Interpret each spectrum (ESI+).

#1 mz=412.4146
[69.0718,2]  [109.0994,3]  [123.1161,2]  [137.1326,2]  [151.1472,3]  [282.2764,3]  [325.3300,3]  [356.2321,3]  [395.3871,100][C26H51O2+ loss of NH3]
-> Likely formula C26H50O2 ([M+NH4]+, ion C26H54NO2+). Likely class: Fatty Acyls. (p = 0.81). Retention 227 s.

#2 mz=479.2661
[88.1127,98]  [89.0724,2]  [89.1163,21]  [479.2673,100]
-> Tentative composition C28H41NaO3P+. This ion alone may not settle the call. Retention 227 s.

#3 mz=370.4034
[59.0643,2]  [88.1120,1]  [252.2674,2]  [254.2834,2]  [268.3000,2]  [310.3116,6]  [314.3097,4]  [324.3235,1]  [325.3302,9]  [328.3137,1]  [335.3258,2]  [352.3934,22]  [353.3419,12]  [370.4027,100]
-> Likely formula C24H51NO ([M+H]+, ion C24H52NO+). Retention 235 s.

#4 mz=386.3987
[284.3268,7]  [285.3363,11]  [337.3115,2]  [345.3555,2]  [350.3426,2]  [351.3490,1]  [368.3106,1]  [368.3902,42][C24H50NO+ loss of H2O]  [369.1382,3]  [369.2133,2]  [369.3125,1]  [369.3281,2]  [369.3534,2]  [386.3986,100][C24H52NO2+ precursor]
-> Likely formula C24H51NO2 ([M+H]+, ion C24H52NO2+). This scan alone may not settle the call. (p = 0.73). Retention 242 s.

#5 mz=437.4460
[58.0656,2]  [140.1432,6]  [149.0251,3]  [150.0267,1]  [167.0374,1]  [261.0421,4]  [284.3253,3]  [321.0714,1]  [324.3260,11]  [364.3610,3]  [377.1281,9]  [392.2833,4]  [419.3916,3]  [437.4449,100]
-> Small ions: 140.1432 C9H18N+, 58.0656 C3H8N+. Retention 245 s.

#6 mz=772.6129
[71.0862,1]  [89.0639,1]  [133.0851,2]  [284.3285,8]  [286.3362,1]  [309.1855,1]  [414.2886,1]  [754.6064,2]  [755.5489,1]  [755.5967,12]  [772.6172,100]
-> Tentative composition C40H86NO12+. This scan alone may not settle the call. Retention 246 s.

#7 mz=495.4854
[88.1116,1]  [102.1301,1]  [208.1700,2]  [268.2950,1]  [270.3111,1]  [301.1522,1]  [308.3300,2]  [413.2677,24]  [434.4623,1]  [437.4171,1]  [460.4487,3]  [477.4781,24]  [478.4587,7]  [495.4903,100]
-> Losses from the precursor: NH3 to 478.4587, H2O + NH3 to 460.4487. Retention 259 s.

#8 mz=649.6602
[303.3047,5][C22H39+]  [312.3262,100][C20H42NO+]  [321.3147,9][C22H41O+]  [338.3419,86][C22H44NO+]  [649.6601,72][C42H85N2O2+ precursor]
-> Tentative composition C42H85N2O2+. (p = 0.62). Retention 268 s.

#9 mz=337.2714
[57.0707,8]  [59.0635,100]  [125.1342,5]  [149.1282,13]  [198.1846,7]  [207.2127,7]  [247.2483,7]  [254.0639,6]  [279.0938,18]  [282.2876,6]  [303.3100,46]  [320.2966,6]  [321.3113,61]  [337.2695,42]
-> Small ions: 149.1282 C6H17N2O2+, 57.0707 C4H9+. Retention 271 s.

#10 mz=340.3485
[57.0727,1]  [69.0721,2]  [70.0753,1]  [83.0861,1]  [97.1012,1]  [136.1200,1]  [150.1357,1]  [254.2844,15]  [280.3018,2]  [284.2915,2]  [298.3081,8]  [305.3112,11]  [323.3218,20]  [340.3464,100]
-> Losses from the precursor: NH3 to 323.3218, H2O + NH3 to 305.3112. Small ions: 97.1012 C7H13+, 83.0861 C6H11+. Retention 271 s.

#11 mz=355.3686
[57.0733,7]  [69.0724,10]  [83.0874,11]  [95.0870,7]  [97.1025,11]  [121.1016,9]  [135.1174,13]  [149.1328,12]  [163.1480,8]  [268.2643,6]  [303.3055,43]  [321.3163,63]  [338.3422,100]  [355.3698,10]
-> Tentative composition C22H47N2O+. Retention 271 s.

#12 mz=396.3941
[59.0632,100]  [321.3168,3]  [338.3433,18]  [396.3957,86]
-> Tentative composition C24H50N3O+. This ion alone may not settle the call. Retention 272 s.

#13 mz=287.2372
[83.0869,3]  [107.0492,10][C7H7O+]  [109.1016,6][C8H13+]  [121.0649,3][C8H9O+]  [133.0642,4][C9H9O+]  [135.0807,22][C9H11O+]  [147.0801,3][C10H11O+]  [149.0960,7][C10H13O+]  [161.0963,3][C11H13O+]  [175.1106,4][C12H15O+]  [189.1260,3]  [203.1418,4][C14H19O+ loss of C6H12]  [231.1748,4][C16H23O+ loss of C4H8]  [287.2353,100][C20H31O+ precursor]
-> Likely formula C20H30O ([M+H]+, ion C20H31O+). (p = 0.87). Retention 273 s.

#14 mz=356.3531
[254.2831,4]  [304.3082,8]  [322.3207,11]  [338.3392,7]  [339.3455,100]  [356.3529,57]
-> Tentative composition C22H46NO2+. Much of the strong signal is not assigned to this ion. Retention 278 s.

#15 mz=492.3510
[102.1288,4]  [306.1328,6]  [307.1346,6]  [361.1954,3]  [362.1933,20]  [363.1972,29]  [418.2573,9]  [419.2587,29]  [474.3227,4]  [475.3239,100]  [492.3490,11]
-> Tentative composition C29H49NO3P+. The selected precursor is its M+2 isotope peak. Retention 279 s.

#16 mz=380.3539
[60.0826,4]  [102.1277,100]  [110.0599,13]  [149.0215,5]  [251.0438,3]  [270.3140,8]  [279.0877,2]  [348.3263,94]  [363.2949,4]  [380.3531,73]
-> Losses from the precursor: CH4O to 348.3263. Ranked ion formulas (unconfirmed): C24H46NO2+ 0.58. The first would be C24H45NO2 as [M+H]+. Under C24H46NO2+: peaks explained: 348.3263 C23H42NO+, 270.3140 C18H40N+, 110.0599 C6H8NO+, 102.1277 C6H16N+. Retention 283 s.

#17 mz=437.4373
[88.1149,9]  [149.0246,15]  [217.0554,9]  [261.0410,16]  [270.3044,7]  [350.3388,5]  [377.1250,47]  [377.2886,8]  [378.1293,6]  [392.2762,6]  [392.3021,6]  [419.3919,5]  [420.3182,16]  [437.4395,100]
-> No confident match or formula. Retention 286 s.

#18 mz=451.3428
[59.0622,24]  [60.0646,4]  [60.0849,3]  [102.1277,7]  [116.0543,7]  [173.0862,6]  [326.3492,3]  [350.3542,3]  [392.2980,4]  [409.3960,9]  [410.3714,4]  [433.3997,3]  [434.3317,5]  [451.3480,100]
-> Small ions: 102.1277 C6H16N+. Retention 289 s.

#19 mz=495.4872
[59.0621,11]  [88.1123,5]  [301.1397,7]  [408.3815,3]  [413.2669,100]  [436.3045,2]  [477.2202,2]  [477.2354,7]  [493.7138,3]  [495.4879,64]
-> Tentative composition C31H63N2O2+. This ion alone may not settle the call. Retention 289 s.

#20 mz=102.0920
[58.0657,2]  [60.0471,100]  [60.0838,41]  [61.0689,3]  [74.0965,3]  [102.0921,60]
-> Tentative composition C5H12NO+. Retention 291 s.

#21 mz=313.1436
[91.0552,66][C7H7+]  [121.0301,3]  [149.0227,100][C8H5O3+]  [205.0859,30][C12H13O3+]  [222.1248,2]  [239.0638,3]  [263.2309,3]  [271.9466,3]  [296.1873,8]  [313.1460,70][C19H21O4+ precursor]
-> Likely Benzyl butyl phthalate, CCCCOC(=O)c1ccccc1C(=O)OCc1ccccc1 or a close isomer (C19H20O4, [M+H]+). Likely class: Benzene and substituted derivatives. (p = 0.81). Retention 292 s.
Possible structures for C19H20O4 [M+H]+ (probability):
Benzyl butyl phthalate, CCCCOC(=O)c1ccccc1C(=O)OCc1ccccc1 0.45
other 0.55

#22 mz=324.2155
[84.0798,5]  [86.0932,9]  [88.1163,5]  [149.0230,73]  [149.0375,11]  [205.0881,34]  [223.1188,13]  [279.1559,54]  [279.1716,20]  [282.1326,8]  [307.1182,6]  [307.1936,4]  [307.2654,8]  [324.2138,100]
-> Tentative composition C18H30NO4+. This spectrum alone may not be enough to confirm it. Retention 292 s.

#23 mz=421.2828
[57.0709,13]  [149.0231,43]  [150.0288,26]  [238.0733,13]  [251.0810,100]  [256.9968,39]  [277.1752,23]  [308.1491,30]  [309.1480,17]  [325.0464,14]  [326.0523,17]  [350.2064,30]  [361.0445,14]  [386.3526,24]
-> Tentative composition C27H37N2O2+. This scan alone may not settle the call. Retention 294 s.

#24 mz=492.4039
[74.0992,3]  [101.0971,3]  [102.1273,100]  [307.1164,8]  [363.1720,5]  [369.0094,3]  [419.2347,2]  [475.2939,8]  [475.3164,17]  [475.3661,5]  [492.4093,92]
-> Small ions: 102.1273 C6H16N+. Ranked ion formulas (unconfirmed): C30H54NO4+ 0.20. Retention 295 s.

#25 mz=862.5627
[361.2733,8][C23H37O3+]  [363.2906,100][C23H39O3+]  [385.2750,70][C25H37O3+]  [387.2867,7][C25H39O3+]  [585.4599,5]  [585.4912,7]  [673.5701,7][C43H78O3P+]  [689.6365,6]  [827.5059,4]  [827.5315,16]  [845.4940,13]  [845.5290,17][C48H78O10P+ loss of NH3]  [845.5526,12][C48H80NO9P+•]  [862.5573,53][C48H81NO10P+ precursor]
-> Tentative composition C48H81NO10P+. Retention 295 s.

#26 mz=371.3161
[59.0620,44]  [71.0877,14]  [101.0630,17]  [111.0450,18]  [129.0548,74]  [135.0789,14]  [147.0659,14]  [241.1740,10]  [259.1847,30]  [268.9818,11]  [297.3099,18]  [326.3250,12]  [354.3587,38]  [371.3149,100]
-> Ion formula C22H43O4+; adduct and structure open. This scan alone may not settle the call. Retention 296 s.

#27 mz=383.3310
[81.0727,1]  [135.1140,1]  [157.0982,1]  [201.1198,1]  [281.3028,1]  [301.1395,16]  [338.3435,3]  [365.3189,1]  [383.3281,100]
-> Tentative composition C27H43O+. This spectrum alone may not be enough to confirm it. Retention 297 s.

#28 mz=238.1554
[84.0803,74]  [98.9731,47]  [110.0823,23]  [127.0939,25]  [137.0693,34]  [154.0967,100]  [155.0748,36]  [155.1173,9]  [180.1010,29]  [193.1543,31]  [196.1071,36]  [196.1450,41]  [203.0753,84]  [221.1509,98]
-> Losses from the precursor: C2H2O to 196.1450. Small ions: 154.0967 C7H12N3O+, 84.0803 C5H10N+. Retention 298 s.

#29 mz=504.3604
[263.0826,4][C14H16O3P+]  [319.1447,11][C18H24O3P+]  [375.2086,46][C22H32O3P+]  [431.2706,38][C26H40O3P+ loss of C4H11N]  [487.3334,100][C30H48O3P+ loss of NH3]  [504.3592,9][C30H51NO3P+ precursor]
-> Tentative composition C30H51NO3P+. This ion alone may not settle the call. (p = 0.82). Retention 299 s.

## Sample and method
Species: Mus musculus
Run details: treatment: high-fat diet; material: dorsal root ganglia; time: 24 weeks of age; strain: C57BL/6
Title: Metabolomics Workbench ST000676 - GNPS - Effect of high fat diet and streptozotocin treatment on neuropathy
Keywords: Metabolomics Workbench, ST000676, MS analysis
